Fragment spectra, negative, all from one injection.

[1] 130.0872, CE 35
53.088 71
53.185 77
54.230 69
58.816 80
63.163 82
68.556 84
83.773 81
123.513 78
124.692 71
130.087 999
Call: The ion is C6H12NO2-. This scan alone may not settle the call. Eluted at 4.2 min.

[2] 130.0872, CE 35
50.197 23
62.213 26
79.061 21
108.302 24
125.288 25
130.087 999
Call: The ion is C6H12NO2-. This scan alone may not settle the call. Eluted at 4.3 min.

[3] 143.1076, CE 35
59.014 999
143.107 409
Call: Ion C8H15O2-, likely [M-H]- of C8H16O2; structure open. Eluted at 4.2 min.
Ranked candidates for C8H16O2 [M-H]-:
- 25% Hexyl acetate, CCCCCCOC(C)=O
- 75% none of these
Assigned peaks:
- 59.014: C2H3O2-
- 143.107: precursor

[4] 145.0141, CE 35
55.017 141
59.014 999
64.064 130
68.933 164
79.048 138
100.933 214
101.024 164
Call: Ion formula probably C5H5O5-. This scan alone may not settle the call. Eluted at 4.2 min.
Assigned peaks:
- 59.014: C2H3O2-
- 101.024: C4H5O3-

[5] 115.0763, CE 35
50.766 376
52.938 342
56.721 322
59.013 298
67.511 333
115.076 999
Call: The ion is C6H11O2-. This scan alone may not settle the call. Some main peaks are unassigned, so the spectrum may be mixed. Eluted at 4.2 min.

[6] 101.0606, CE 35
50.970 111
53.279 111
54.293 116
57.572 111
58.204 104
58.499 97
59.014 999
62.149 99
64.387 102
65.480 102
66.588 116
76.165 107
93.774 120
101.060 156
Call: The ion is C5H9O2-. This scan alone may not settle the call. The spectrum may be mixed. Eluted at 4.2 min.

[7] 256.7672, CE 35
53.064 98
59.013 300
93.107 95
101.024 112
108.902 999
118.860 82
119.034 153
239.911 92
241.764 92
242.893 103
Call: Reads as inorganic or metal-containing ion. This scan alone may not settle the call. The spectrum may be mixed. Eluted at 4.2 min.

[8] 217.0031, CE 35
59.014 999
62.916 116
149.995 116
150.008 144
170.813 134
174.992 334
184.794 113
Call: Neutral losses: C2H2O to 174.992. Formula: undetermined. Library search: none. Eluted at 4.2 min.

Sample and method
Source: Vibrio cholerae
Instrument: Thermo Fusion Orbitrap
Strain: N16961 background
Method: hilic neg
Material: bacterial cells
Run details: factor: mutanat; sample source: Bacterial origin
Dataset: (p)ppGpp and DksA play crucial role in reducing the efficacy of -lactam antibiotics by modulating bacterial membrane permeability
